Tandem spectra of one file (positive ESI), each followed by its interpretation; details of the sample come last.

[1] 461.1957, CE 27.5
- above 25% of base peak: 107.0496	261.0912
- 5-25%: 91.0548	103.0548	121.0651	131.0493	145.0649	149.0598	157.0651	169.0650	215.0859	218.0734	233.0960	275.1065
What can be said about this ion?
Small ions: 121.0651 C8H9O+, 107.0496 C7H7O+, 103.0548 C8H7+, 91.0548 C7H7+. Formula candidates: C20H33N2O8S+, score 0.12. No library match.

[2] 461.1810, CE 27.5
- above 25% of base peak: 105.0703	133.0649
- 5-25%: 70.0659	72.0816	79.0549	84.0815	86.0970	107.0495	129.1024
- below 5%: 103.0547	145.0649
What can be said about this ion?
Small ions: 129.1024 C6H13N2O+, 107.0495 C7H7O+, 105.0703 C8H9+, 86.0970 C5H12N+, 84.0815 C5H10N+, 79.0549 C6H7+. No confident formula. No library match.

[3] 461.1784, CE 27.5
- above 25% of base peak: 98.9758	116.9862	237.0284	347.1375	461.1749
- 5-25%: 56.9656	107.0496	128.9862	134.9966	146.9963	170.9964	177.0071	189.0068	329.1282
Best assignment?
Small ions: 107.0496 C7H7O+. No confident formula. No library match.

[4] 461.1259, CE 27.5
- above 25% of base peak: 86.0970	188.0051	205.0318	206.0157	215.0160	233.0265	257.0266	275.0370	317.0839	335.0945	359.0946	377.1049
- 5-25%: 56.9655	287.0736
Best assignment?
Small ions: 86.0970 C5H12N+. Commonly read as 86.0970 (leucine or isoleucine immonium), though other structures fit. No confident formula. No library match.

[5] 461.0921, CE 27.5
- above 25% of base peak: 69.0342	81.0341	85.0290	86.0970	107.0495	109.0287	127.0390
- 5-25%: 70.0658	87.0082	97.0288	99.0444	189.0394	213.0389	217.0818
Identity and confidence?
Small ions: 127.0390 C6H7O3+, 109.0287 C6H5O2+, 107.0495 C7H7O+, 99.0444 C5H7O2+, 97.0288 C5H5O2+, 87.0082 C3H3O3+, 86.0970 C5H12N+, 85.0290 C4H5O2+, 81.0341 C5H5O+, 70.0658 C4H8N+. Commonly read as 86.0970 (leucine or isoleucine immonium), 70.0658 (proline immonium), though other structures fit. No confident formula. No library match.

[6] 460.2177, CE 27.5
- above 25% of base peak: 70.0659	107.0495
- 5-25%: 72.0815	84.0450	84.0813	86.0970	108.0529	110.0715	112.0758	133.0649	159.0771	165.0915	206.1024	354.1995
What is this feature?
Ion formula probably C21H34NO10+. (p = 0.64).
Fragment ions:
206.1024 C8H16NO5+
165.0915 C10H13O2+
133.0649 C9H9O+
107.0495 C7H7O+

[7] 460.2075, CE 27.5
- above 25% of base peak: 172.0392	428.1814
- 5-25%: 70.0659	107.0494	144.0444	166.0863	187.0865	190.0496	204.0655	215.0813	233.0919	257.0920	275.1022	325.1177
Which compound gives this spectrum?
Ion formula probably C23H30N3O7+. (p = 0.59).
Fragment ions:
428.1814 C22H26N3O6+
257.0920 C14H13N2O3+
233.0919 C12H13N2O3+
215.0813 C12H11N2O2+
204.0655 C11H10NO3+
190.0496 C10H8NO3+
187.0865 C11H11N2O+
172.0392 C10H6NO2+
166.0863 C9H12NO2+
144.0444 C9H6NO+
107.0494 C7H7O+
70.0659 C4H8N+

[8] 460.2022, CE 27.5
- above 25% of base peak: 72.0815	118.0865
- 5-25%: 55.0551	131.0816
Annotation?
Small ions: 131.0816 C5H11N2O2+, 118.0865 C5H12NO2+. No confident formula. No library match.

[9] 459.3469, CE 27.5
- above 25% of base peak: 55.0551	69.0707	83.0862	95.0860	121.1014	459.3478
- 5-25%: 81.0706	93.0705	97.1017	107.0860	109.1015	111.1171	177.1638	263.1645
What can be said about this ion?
Ion formula probably C29H47O4+. The call may need more than this one scan. (p = 0.53).
Fragment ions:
459.3478 precursor
263.1645 C16H23O3+
177.1638 C13H21+
121.1014 C9H13+
111.1171 C8H15+
109.1015 C8H13+
107.0860 C8H11+
97.1017 C7H13+
95.0860 C7H11+
93.0705 C7H9+
83.0862 C6H11+
81.0706 C6H9+
69.0707 C5H9+
55.0551 C4H7+

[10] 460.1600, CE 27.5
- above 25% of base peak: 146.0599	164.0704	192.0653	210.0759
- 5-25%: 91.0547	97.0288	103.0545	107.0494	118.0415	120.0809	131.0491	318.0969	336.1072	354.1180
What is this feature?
Ion formula probably C23H26NO9+. (p = 0.82).
Fragment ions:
210.0759 C10H12NO4+
192.0653 C10H10NO3+
164.0704 C9H10NO2+
146.0599 C9H8NO+
131.0491 C9H7O+
120.0809 C8H10N+
107.0494 C7H7O+
103.0545 C8H7+
97.0288 C5H5O2+
91.0547 C7H7+

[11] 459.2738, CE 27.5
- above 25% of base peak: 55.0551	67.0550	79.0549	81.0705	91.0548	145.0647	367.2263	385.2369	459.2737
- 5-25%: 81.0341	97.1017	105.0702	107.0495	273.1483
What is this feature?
Likely formula C27H38O6 ([M+H]+, ion C27H39O6+). (p = 0.81).
Fragment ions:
459.2737 precursor
273.1483 C17H21O3+
145.0647 C10H9O+
107.0495 C7H7O+
105.0702 C8H9+
97.1017 C7H13+
91.0548 C7H7+
81.0705 C6H9+
81.0341 C5H5O+
79.0549 C6H7+
67.0550 C5H7+
55.0551 C4H7+

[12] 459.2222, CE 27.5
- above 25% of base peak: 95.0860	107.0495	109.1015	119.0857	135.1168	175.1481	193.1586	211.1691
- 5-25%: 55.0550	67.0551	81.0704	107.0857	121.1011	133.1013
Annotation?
[M+H]+ of C22H34O10; a weak lead is CC1=CC(=O)CC(C)(C)C1CCC(C)OC1OC(COC(=O)CC(=O)O)C(O)C(O)C1O or something close to it. Class: Fatty Acyls. (p = 0.67).
Fragment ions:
211.1691 C13H23O2+
193.1586 C13H21O+
175.1481 C13H19+
135.1168 C10H15+
133.1013 C10H13+
121.1011 C9H13+
119.0857 C9H11+
109.1015 C8H13+
107.0857 C8H11+
107.0495 C7H7O+
95.0860 C7H11+
81.0704 C6H9+
67.0551 C5H7+
55.0550 C4H7+
Chance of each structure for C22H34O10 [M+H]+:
CC1=CC(=O)CC(C)(C)C1CCC(C)OC1OC(COC(=O)CC(=O)O)C(O)C(O)C1O (0.67)
not listed (0.33)

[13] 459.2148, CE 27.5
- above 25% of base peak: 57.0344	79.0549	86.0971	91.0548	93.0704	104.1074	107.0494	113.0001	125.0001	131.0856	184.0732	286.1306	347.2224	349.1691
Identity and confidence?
Small ions: 131.0856 C10H11+, 107.0494 C7H7O+, 104.1074 C5H14NO+, 93.0704 C7H9+, 91.0548 C7H7+, 86.0971 C5H12N+, 79.0549 C6H7+. Commonly read as 104.1074 (choline), 91.0548 (benzyl or tropylium), though other structures fit. No confident formula. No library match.

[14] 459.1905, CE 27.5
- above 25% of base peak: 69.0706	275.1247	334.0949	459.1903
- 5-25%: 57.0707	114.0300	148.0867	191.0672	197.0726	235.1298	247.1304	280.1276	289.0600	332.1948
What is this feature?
No confident formula. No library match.

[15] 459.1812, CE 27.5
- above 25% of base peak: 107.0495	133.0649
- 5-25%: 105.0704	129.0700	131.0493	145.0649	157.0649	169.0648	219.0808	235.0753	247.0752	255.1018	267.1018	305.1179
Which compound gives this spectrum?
Small ions: 157.0649 C11H9O+, 129.0700 C10H9+, 107.0495 C7H7O+, 105.0704 C8H9+. Formula candidates: C28H27O6+, score 0.22. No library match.

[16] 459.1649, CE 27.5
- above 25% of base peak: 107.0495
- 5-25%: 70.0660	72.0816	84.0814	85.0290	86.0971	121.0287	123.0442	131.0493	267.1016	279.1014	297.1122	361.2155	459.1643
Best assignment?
Neutral losses: C6H10O5 to 297.1122, C6H12O6 to 279.1014. Small ions: 123.0442 C7H7O2+, 107.0495 C7H7O+, 86.0971 C5H12N+, 85.0290 C4H5O2+, 84.0814 C5H10N+. No confident formula. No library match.

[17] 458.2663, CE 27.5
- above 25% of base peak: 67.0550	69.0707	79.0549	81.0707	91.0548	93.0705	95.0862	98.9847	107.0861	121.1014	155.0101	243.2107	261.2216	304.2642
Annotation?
Small ions: 121.1014 C9H13+, 107.0861 C8H11+, 95.0862 C7H11+, 93.0705 C7H9+, 91.0548 C7H7+, 79.0549 C6H7+. Commonly read as 91.0548 (benzyl or tropylium), though other structures fit. No confident formula. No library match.

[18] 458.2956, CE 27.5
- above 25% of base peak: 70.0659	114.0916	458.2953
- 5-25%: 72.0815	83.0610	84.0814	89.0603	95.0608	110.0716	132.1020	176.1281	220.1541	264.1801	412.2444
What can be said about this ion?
Likely formula C20H43NO10 ([M+H]+, ion C20H44NO10+). (p = 0.77).
Fragment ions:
458.2953 precursor
220.1541 C10H22NO4+
176.1281 C8H18NO3+
132.1020 C6H14NO2+
114.0916 C6H12NO+
89.0603 C4H9O2+
84.0814 C5H10N+
72.0815 C4H10N+
70.0659 C4H8N+
Chance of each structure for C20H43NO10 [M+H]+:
OCCOCCOCCOCCNCCOCCOCCOCCOCCOCCO (0.34)
OCCOCCOCCOCCOCCNCCOCCOCCOCCOCCO (0.16)
not listed (0.50)

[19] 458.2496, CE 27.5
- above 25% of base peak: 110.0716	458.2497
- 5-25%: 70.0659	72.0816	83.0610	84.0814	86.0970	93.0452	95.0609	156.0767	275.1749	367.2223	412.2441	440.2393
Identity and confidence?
Ion formula probably C21H36N3O8+. Class: Carboxylic acids and derivatives. (p = 0.88).
Fragment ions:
458.2497 precursor
440.2393 C21H34N3O7+
412.2441 C20H34N3O6+
156.0767 C6H10N3O2+
110.0716 C5H8N3+
95.0609 C5H7N2+
93.0452 C5H5N2+
86.0970 C5H12N+
84.0814 C5H10N+
83.0610 C4H7N2+
72.0816 C4H10N+
70.0659 C4H8N+

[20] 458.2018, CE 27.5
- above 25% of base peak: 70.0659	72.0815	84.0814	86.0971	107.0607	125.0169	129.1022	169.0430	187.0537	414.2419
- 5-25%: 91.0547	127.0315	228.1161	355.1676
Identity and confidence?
Small ions: 129.1022 C6H13N2O+, 107.0607 C6H7N2+, 91.0547 C7H7+, 86.0971 C5H12N+, 84.0814 C5H10N+. Commonly read as 91.0547 (benzyl or tropylium), 84.0814 (lysine or pipecolate immonium), though other structures fit. No confident formula. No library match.

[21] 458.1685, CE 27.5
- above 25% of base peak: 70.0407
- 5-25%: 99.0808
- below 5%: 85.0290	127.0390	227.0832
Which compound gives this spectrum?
[M+H]+ of C20H28ClN3O7; a weak lead is CC(C)(C)C(OC1OC(CO)C(O)C(O)C1O)C(Oc1ccc(Cl)cc1)n1cncn1 or something close to it. (p = 0.50).
Fragment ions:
227.0832 C12H16ClO2+
127.0390 C6H7O3+
99.0808 C6H11O+
85.0290 C4H5O2+
Chance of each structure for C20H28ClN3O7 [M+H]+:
CC(C)(C)C(OC1OC(CO)C(O)C(O)C1O)C(Oc1ccc(Cl)cc1)n1cncn1 (0.39)
not listed (0.61)

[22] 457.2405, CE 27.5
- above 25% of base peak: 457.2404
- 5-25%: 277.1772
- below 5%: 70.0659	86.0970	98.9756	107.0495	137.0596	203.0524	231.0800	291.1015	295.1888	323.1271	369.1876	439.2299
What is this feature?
Neutral losses: C6H10O5 to 295.1888, C6H12O6 to 277.1772. Small ions: 107.0495 C7H7O+, 86.0970 C5H12N+. Commonly read as 86.0970 (leucine or isoleucine immonium), though other structures fit. No confident formula. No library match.

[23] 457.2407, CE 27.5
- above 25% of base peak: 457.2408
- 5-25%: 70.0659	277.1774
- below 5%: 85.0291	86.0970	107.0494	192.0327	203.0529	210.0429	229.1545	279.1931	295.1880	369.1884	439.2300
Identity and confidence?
Neutral losses: C6H10O5 to 295.1880, C6H12O6 to 277.1774. Small ions: 107.0494 C7H7O+, 86.0970 C5H12N+, 85.0291 C4H5O2+. Commonly read as 86.0970 (leucine or isoleucine immonium), though other structures fit. No confident formula. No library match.

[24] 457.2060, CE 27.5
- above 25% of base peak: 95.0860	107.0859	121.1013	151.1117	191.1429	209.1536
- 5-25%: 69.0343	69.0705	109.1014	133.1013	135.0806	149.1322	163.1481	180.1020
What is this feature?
Likely formula C22H32O10 ([M+H]+, ion C22H33O10+). (p = 0.89).
Fragment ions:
209.1536 C13H21O2+
191.1429 C13H19O+
163.1481 C12H19+
151.1117 C10H15O+
149.1322 C11H17+
135.0806 C9H11O+
133.1013 C10H13+
121.1013 C9H13+
109.1014 C8H13+
107.0859 C8H11+
95.0860 C7H11+
69.0705 C5H9+
69.0343 C4H5O+
Chance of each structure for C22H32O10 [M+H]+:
CC1=CC(=O)CC(C)(C)C1C=CC(C)OC1OC(COC(=O)CC(=O)O)C(O)C(O)C1O (in silico) (0.14)
not listed (0.86)

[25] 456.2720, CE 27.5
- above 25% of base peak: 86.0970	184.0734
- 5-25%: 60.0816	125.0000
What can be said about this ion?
Tentatively the lipid LPC 12:0;O (C20H42NO8P, [M+H]+). (p = 0.78).
Fragment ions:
184.0734 C5H15NO4P+
125.0000 C2H6O4P+
86.0970 C5H12N+
60.0816 C3H10N+

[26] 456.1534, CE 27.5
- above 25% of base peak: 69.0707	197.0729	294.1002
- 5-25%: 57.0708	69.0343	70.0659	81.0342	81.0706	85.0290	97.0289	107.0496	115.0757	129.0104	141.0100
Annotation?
Small ions: 115.0757 C6H11O2+, 107.0496 C7H7O+, 97.0289 C5H5O2+, 85.0290 C4H5O2+, 81.0706 C6H9+, 81.0342 C5H5O+. No confident formula. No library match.

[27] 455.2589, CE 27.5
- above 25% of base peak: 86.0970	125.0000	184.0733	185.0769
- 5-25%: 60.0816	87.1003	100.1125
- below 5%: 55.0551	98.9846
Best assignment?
Small ions: 100.1125 C6H14N+, 86.0970 C5H12N+. No confident formula. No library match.

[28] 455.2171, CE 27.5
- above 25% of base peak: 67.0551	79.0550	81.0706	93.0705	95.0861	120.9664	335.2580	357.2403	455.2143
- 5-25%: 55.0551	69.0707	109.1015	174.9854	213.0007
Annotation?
Composition C21H37NaO7P+; not identified further. Class: Glycerophospholipids. (p = 0.99).
Fragment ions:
455.2143 precursor
357.2403 C21H34NaO3+
109.1015 C8H13+
95.0861 C7H11+
93.0705 C7H9+
81.0706 C6H9+
79.0550 C6H7+
69.0707 C5H9+
67.0551 C5H7+
55.0551 C4H7+

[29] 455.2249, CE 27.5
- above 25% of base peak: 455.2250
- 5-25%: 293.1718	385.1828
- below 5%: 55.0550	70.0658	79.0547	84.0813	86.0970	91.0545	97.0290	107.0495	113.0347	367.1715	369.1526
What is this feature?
Small ions: 113.0347 C4H5N2O2+, 107.0495 C7H7O+, 97.0290 C5H5O2+, 91.0545 C7H7+, 86.0970 C5H12N+, 84.0813 C5H10N+, 79.0547 C6H7+, 70.0658 C4H8N+. Commonly read as 86.0970 (leucine or isoleucine immonium), 70.0658 (proline immonium), though other structures fit. No confident formula. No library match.

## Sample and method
Species named by the depositors: Cucurbita moschata
MS platform: Q Exactive
Data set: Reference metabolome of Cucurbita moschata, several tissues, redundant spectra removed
